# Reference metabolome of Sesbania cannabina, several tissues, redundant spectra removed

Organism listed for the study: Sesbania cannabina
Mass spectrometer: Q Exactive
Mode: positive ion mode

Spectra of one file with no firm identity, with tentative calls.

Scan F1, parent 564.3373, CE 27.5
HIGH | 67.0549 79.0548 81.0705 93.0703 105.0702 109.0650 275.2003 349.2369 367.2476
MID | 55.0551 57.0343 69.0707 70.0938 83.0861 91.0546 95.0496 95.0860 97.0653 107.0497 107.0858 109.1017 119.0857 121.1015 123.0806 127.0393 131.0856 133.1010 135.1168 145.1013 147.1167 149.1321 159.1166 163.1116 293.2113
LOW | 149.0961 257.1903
Composition C27H50NO11+; not identified further.
Peak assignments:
- 55.0551 C4H7+
- 57.0343 C3H5O+
- 67.0549 C5H7+
- 69.0707 C5H9+
- 79.0548 C6H7+
- 81.0705 C6H9+
- 83.0861 C6H11+
- 91.0546 C7H7+
- 93.0703 C7H9+
- 95.0496 C6H7O+
- 95.0860 C7H11+
- 97.0653 C6H9O+
- 105.0702 C8H9+
- 107.0497 C7H7O+
- 107.0858 C8H11+
- 109.0650 C7H9O+
- 109.1017 C8H13+
- 119.0857 C9H11+
- 121.1015 C9H13+
- 123.0806 C8H11O+
- 127.0393 C6H7O3+
- 131.0856 C10H11+
- 133.1010 C10H13+
- 135.1168 C10H15+
- 145.1013 C11H13+
- 147.1167 C11H15+
- 149.0961 C10H13O+
- 149.1321 C11H17+
- 159.1166 C12H15+
- 163.1116 C11H15O+
- 257.1903 C18H25O+
- 275.2003 C18H27O2+
- 293.2113 C18H29O3+
- 367.2476 C21H35O5+

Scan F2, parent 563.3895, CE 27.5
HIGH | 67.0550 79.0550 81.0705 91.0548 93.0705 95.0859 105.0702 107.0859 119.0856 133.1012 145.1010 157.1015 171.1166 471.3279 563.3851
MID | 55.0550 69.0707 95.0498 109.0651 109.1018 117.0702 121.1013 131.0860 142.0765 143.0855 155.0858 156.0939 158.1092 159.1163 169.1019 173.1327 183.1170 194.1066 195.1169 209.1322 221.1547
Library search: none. Formula: undetermined. Small ions: 173.1327 C13H17+, 171.1166 C13H15+, 157.1015 C12H13+, 155.0858 C12H11+, 145.1010 C11H13+, 143.0855 C11H11+, 133.1012 C10H13+, 131.0860 C10H11+, 121.1013 C9H13+, 119.0856 C9H11+, 117.0702 C9H9+, 109.1018 C8H13+, 109.0651 C7H9O+, 107.0859 C8H11+, 105.0702 C8H9+, 95.0859 C7H11+, 93.0705 C7H9+, 91.0548 C7H7+.

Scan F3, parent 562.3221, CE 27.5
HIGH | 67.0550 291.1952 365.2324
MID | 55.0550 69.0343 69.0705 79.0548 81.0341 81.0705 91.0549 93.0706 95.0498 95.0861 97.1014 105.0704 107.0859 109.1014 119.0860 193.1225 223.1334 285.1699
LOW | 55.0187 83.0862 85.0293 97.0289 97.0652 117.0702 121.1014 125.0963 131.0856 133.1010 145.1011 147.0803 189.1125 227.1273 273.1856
Ion C27H48NO11+, likely [M+NH4]+ of C27H44O11; structure open.
Peak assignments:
- 55.0187 C3H3O+
- 55.0550 C4H7+
- 67.0550 C5H7+
- 69.0343 C4H5O+
- 69.0705 C5H9+
- 79.0548 C6H7+
- 81.0341 C5H5O+
- 81.0705 C6H9+
- 83.0862 C6H11+
- 85.0293 C4H5O2+
- 91.0549 C7H7+
- 93.0706 C7H9+
- 95.0498 C6H7O+
- 95.0861 C7H11+
- 97.0289 C5H5O2+
- 97.0652 C6H9O+
- 97.1014 C7H13+
- 105.0704 C8H9+
- 107.0859 C8H11+
- 109.1014 C8H13+
- 117.0702 C9H9+
- 119.0860 C9H11+
- 121.1014 C9H13+
- 125.0963 C8H13O+
- 131.0856 C10H11+
- 133.1010 C10H13+
- 145.1011 C11H13+
- 147.0803 C10H11O+
- 189.1125 C9H17O4+
- 193.1225 C12H17O2+
- 223.1334 C13H19O3+
- 227.1273 C12H19O4+
- 273.1856 C18H25O2+
- 285.1699 C15H25O5+
- 291.1952 C18H27O3+
- 365.2324 C21H33O5+

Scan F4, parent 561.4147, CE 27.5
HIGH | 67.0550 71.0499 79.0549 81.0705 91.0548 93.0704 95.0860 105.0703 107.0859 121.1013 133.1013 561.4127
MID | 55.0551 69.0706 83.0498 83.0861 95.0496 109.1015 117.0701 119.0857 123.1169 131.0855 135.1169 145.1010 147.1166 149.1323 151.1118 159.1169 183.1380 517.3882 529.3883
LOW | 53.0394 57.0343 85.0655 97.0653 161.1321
Best ion formula, uncertain: C34H57O6+.
Peak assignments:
- 53.0394 C4H5+
- 55.0551 C4H7+
- 57.0343 C3H5O+
- 67.0550 C5H7+
- 69.0706 C5H9+
- 71.0499 C4H7O+
- 79.0549 C6H7+
- 81.0705 C6H9+
- 83.0498 C5H7O+
- 83.0861 C6H11+
- 85.0655 C5H9O+
- 91.0548 C7H7+
- 93.0704 C7H9+
- 95.0496 C6H7O+
- 95.0860 C7H11+
- 97.0653 C6H9O+
- 105.0703 C8H9+
- 107.0859 C8H11+
- 109.1015 C8H13+
- 117.0701 C9H9+
- 119.0857 C9H11+
- 121.1013 C9H13+
- 123.1169 C9H15+
- 131.0855 C10H11+
- 133.1013 C10H13+
- 135.1169 C10H15+
- 145.1010 C11H13+
- 147.1166 C11H15+
- 149.1323 C11H17+
- 151.1118 C10H15O+
- 159.1169 C12H15+
- 161.1321 C12H17+
- 183.1380 C11H19O2+
- 517.3882 C32H53O5+ (loss of C2H4O)
- 529.3883 C33H53O5+ (loss of CH4O)
- 561.4127 C34H57O6+ precursor

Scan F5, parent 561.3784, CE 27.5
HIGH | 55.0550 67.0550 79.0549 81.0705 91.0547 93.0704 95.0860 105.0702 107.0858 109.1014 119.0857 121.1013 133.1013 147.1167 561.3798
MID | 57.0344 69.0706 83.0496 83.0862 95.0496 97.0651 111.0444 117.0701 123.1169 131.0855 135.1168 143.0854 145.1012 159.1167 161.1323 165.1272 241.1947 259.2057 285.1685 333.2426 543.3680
Ion C33H53O7+, likely [M+H]+ of C33H52O7; structure open.
Peak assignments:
- 55.0550 C4H7+
- 57.0344 C3H5O+
- 67.0550 C5H7+
- 69.0706 C5H9+
- 79.0549 C6H7+
- 81.0705 C6H9+
- 83.0496 C5H7O+
- 83.0862 C6H11+
- 91.0547 C7H7+
- 93.0704 C7H9+
- 95.0496 C6H7O+
- 95.0860 C7H11+
- 97.0651 C6H9O+
- 105.0702 C8H9+
- 107.0858 C8H11+
- 109.1014 C8H13+
- 111.0444 C6H7O2+
- 117.0701 C9H9+
- 119.0857 C9H11+
- 121.1013 C9H13+
- 123.1169 C9H15+
- 131.0855 C10H11+
- 133.1013 C10H13+
- 135.1168 C10H15+
- 143.0854 C11H11+
- 145.1012 C11H13+
- 147.1167 C11H15+
- 159.1167 C12H15+
- 161.1323 C12H17+
- 165.1272 C11H17O+
- 241.1947 C18H25+
- 259.2057 C18H27O+
- 333.2426 C21H33O3+
- 543.3680 C33H51O6+ (loss of H2O)
- 561.3798 C33H53O7+ precursor

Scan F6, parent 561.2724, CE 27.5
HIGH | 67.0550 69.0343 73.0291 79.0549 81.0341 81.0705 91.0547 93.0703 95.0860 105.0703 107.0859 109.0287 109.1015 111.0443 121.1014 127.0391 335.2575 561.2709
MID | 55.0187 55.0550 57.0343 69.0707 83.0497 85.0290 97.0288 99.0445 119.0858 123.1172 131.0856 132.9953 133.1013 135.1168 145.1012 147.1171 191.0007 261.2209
Best ion formula, uncertain: C27H45O10S+.
Peak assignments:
- 55.0187 C3H3O+
- 55.0550 C4H7+
- 57.0343 C3H5O+
- 67.0550 C5H7+
- 69.0343 C4H5O+
- 69.0707 C5H9+
- 73.0291 C3H5O2+
- 79.0549 C6H7+
- 81.0341 C5H5O+
- 81.0705 C6H9+
- 83.0497 C5H7O+
- 85.0290 C4H5O2+
- 91.0547 C7H7+
- 93.0703 C7H9+
- 95.0860 C7H11+
- 97.0288 C5H5O2+
- 99.0445 C5H7O2+
- 105.0703 C8H9+
- 107.0859 C8H11+
- 109.0287 C6H5O2+
- 109.1015 C8H13+
- 111.0443 C6H7O2+
- 119.0858 C9H11+
- 121.1014 C9H13+
- 123.1172 C9H15+
- 127.0391 C6H7O3+
- 131.0856 C10H11+
- 132.9953 C4H5O3S+
- 133.1013 C10H13+
- 135.1168 C10H15+
- 145.1012 C11H13+
- 147.1171 C11H15+
- 191.0007 C6H7O5S+
- 261.2209 C18H29O+
- 335.2575 C21H35O3+
- 561.2709 C27H45O10S+ precursor

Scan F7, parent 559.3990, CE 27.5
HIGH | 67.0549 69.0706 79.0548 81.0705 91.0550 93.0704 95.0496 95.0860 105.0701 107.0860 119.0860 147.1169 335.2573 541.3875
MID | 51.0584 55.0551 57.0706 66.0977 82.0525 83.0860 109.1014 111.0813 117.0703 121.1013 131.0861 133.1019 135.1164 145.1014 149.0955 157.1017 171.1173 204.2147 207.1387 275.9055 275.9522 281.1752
Best ion formula, uncertain: C34H55O6+.
Peak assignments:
- 55.0551 C4H7+
- 57.0706 C4H9+
- 67.0549 C5H7+
- 69.0706 C5H9+
- 79.0548 C6H7+
- 81.0705 C6H9+
- 83.0860 C6H11+
- 91.0550 C7H7+
- 93.0704 C7H9+
- 95.0496 C6H7O+
- 95.0860 C7H11+
- 105.0701 C8H9+
- 107.0860 C8H11+
- 109.1014 C8H13+
- 111.0813 C7H11O+
- 117.0703 C9H9+
- 119.0860 C9H11+
- 121.1013 C9H13+
- 131.0861 C10H11+
- 133.1019 C10H13+
- 135.1164 C10H15+
- 145.1014 C11H13+
- 147.1169 C11H15+
- 149.0955 C10H13O+
- 157.1017 C12H13+
- 171.1173 C13H15+
- 207.1387 C13H19O2+
- 281.1752 C16H25O4+
- 335.2573 C21H35O3+
- 541.3875 C34H53O5+ (loss of H2O)

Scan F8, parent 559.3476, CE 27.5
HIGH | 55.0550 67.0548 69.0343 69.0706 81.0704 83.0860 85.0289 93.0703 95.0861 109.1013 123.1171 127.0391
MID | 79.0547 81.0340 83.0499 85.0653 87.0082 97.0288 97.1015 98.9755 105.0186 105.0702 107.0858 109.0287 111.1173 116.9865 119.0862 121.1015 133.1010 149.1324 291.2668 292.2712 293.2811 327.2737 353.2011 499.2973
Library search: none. Formula: undetermined. Small ions: 149.1324 C11H17+, 133.1010 C10H13+, 127.0391 C6H7O3+, 123.1171 C9H15+, 121.1015 C9H13+, 111.1173 C8H15+, 109.1013 C8H13+, 109.0287 C6H5O2+, 107.0858 C8H11+, 105.0702 C8H9+, 105.0186 C3H5O4+, 97.1015 C7H13+, 97.0288 C5H5O2+, 95.0861 C7H11+, 93.0703 C7H9+, 87.0082 C3H3O3+, 85.0653 C5H9O+, 85.0289 C4H5O2+, 83.0860 C6H11+, 81.0704 C6H9+, 81.0340 C5H5O+, 79.0547 C6H7+.

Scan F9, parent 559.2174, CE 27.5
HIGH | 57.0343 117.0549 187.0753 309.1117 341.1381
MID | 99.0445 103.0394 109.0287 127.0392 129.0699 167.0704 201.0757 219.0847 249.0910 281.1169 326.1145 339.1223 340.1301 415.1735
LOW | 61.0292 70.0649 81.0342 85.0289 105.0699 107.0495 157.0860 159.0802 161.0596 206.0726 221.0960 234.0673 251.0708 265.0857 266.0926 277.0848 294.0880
Best ion formula, uncertain: C29H35O11+.
Peak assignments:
- 57.0343 C3H5O+
- 61.0292 C2H5O2+
- 81.0342 C5H5O+
- 85.0289 C4H5O2+
- 99.0445 C5H7O2+
- 103.0394 C4H7O3+
- 105.0699 C8H9+
- 107.0495 C7H7O+
- 109.0287 C6H5O2+
- 117.0549 C5H9O3+
- 127.0392 C6H7O3+
- 129.0699 C10H9+
- 157.0860 C8H13O3+
- 159.0802 C11H11O+
- 161.0596 C10H9O2+
- 167.0704 C9H11O3+
- 187.0753 C12H11O2+
- 201.0757 C9H13O5+
- 221.0960 C16H13O+
- 249.0910 C17H13O2+
- 251.0708 C16H11O3+
- 265.0857 C17H13O3+
- 281.1169 C18H17O3+
- 309.1117 C19H17O4+
- 326.1145 C19H18O5+•
- 339.1223 C20H19O5+
- 340.1301 C20H20O5+•
- 341.1381 C20H21O5+

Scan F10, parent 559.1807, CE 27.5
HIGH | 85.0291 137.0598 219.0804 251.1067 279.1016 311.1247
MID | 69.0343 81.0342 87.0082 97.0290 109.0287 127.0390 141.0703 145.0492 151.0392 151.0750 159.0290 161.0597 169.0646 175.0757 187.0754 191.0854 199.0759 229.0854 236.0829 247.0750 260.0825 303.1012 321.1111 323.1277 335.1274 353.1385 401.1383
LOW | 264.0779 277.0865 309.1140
Composition C28H31O12+; not identified further.
Peak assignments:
- 69.0343 C4H5O+
- 81.0342 C5H5O+
- 85.0291 C4H5O2+
- 87.0082 C3H3O3+
- 97.0290 C5H5O2+
- 109.0287 C6H5O2+
- 127.0390 C6H7O3+
- 137.0598 C8H9O2+
- 141.0703 C11H9+
- 145.0492 C6H9O4+
- 151.0392 C8H7O3+
- 151.0750 C9H11O2+
- 159.0290 C6H7O5+
- 161.0597 C10H9O2+
- 169.0646 C12H9O+
- 175.0757 C11H11O2+
- 187.0754 C12H11O2+
- 191.0854 C15H11+
- 199.0759 C13H11O2+
- 219.0804 C16H11O+
- 229.0854 C14H13O3+
- 236.0829 C16H12O2+•
- 247.0750 C17H11O2+
- 251.1067 C17H15O2+
- 260.0825 C18H12O2+•
- 264.0779 C17H12O3+•
- 277.0865 C18H13O3+
- 279.1016 C18H15O3+
- 303.1012 C20H15O3+
- 321.1111 C20H17O4+
- 323.1277 C20H19O4+
- 335.1274 C21H19O4+
- 353.1385 C21H21O5+
- 401.1383 C25H21O5+

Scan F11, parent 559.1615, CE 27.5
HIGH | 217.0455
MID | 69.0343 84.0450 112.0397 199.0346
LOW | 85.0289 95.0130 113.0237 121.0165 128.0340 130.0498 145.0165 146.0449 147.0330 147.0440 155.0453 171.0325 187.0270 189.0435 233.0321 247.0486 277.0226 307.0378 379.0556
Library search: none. Formula: undetermined. Small ions: 130.0498 C5H8NO3+, 113.0237 C5H5O3+, 112.0397 C5H6NO2+, 95.0130 C5H3O2+, 84.0450 C4H6NO+.

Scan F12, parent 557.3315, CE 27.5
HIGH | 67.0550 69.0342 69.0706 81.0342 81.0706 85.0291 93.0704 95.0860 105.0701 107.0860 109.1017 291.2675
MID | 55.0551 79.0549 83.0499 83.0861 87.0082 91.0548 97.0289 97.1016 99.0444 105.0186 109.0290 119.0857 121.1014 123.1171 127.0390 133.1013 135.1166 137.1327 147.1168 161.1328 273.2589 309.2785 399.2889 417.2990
Ion C29H49O10+, likely [M+H]+ of C29H48O10; structure open.
Peak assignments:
- 55.0551 C4H7+
- 67.0550 C5H7+
- 69.0342 C4H5O+
- 69.0706 C5H9+
- 79.0549 C6H7+
- 81.0342 C5H5O+
- 81.0706 C6H9+
- 83.0499 C5H7O+
- 83.0861 C6H11+
- 85.0291 C4H5O2+
- 87.0082 C3H3O3+
- 91.0548 C7H7+
- 93.0704 C7H9+
- 95.0860 C7H11+
- 97.0289 C5H5O2+
- 97.1016 C7H13+
- 99.0444 C5H7O2+
- 105.0186 C3H5O4+
- 105.0701 C8H9+
- 107.0860 C8H11+
- 109.0290 C6H5O2+
- 109.1017 C8H13+
- 119.0857 C9H11+
- 121.1014 C9H13+
- 123.1171 C9H15+
- 127.0390 C6H7O3+
- 133.1013 C10H13+
- 135.1166 C10H15+
- 137.1327 C10H17+
- 147.1168 C11H15+
- 161.1328 C12H17+
- 291.2675 C20H35O+
- 309.2785 C20H37O2+
- 399.2889 C26H39O3+
- 417.2990 C26H41O4+

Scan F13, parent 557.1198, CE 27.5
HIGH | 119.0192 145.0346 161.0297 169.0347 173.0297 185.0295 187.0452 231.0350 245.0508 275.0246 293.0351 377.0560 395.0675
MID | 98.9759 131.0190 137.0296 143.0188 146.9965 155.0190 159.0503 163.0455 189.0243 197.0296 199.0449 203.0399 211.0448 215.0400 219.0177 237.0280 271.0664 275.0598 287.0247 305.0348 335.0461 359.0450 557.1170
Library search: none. Formula: undetermined. Losses from the precursor: C6H10O5 to 395.0675, C6H12O6 to 377.0560.

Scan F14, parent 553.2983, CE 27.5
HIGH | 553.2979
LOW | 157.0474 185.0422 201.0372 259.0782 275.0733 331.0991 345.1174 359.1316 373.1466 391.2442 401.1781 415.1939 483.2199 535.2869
A weak lead: MGMG 18:3;O, C27H46O10, [M+Na]+.
Peak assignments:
- 157.0474 C5H10NaO4+
- 185.0422 C6H10NaO5+
- 201.0372 C6H10NaO6+
- 259.0782 C9H16NaO7+
- 275.0733 C9H16NaO8+
- 331.0991 C12H20NaO9+
- 345.1174 C15H21O9+
- 359.1316 C14H24NaO9+
- 373.1466 C15H26NaO9+
- 401.1781 C17H30NaO9+
- 415.1939 C18H32NaO9+
- 483.2199 C22H36NaO10+ (loss of C5H10)
- 535.2869 C27H44NaO9+ (loss of H2O)
- 553.2979 C27H46NaO10+ precursor

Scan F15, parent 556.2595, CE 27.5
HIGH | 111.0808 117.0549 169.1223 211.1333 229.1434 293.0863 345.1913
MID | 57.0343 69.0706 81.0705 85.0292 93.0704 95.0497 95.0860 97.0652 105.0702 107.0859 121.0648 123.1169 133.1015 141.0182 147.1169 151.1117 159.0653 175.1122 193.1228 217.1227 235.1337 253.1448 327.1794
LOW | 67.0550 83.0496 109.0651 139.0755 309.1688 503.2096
Best ion formula, uncertain: C23H42NO14+.
Peak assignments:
- 57.0343 C3H5O+
- 67.0550 C5H7+
- 69.0706 C5H9+
- 81.0705 C6H9+
- 83.0496 C5H7O+
- 85.0292 C4H5O2+
- 93.0704 C7H9+
- 95.0497 C6H7O+
- 95.0860 C7H11+
- 97.0652 C6H9O+
- 105.0702 C8H9+
- 107.0859 C8H11+
- 109.0651 C7H9O+
- 111.0808 C7H11O+
- 117.0549 C5H9O3+
- 121.0648 C8H9O+
- 123.1169 C9H15+
- 133.1015 C10H13+
- 139.0755 C8H11O2+
- 141.0182 C6H5O4+
- 147.1169 C11H15+
- 151.1117 C10H15O+
- 159.0653 C7H11O4+
- 169.1223 C10H17O2+
- 175.1122 C12H15O+
- 193.1228 C12H17O2+
- 211.1333 C12H19O3+
- 217.1227 C14H17O2+
- 229.1434 C12H21O4+
- 235.1337 C14H19O3+
- 293.0863 C11H17O9+
- 327.1794 C17H27O6+
- 345.1913 C17H29O7+

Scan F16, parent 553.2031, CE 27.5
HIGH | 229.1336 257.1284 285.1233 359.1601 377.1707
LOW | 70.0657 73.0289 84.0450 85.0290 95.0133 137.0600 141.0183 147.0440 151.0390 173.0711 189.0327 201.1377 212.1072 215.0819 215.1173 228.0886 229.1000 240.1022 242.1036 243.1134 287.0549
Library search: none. Tentative formulas, best first: C25H33N2O12+ 0.63. The first would be C25H32N2O12 as [M+H]+. Assuming C25H33N2O12+: peaks explained: 377.1707 C19H25N2O6+, 359.1601 C19H23N2O5+, 285.1233 C16H17N2O3+, 257.1284 C15H17N2O2+, 243.1134 C14H15N2O2+, 229.1336 C14H17N2O+, 212.1072 C14H14NO+, 85.0290 C4H5O2+. Losses from the precursor: C6H8O6 to 377.1707.
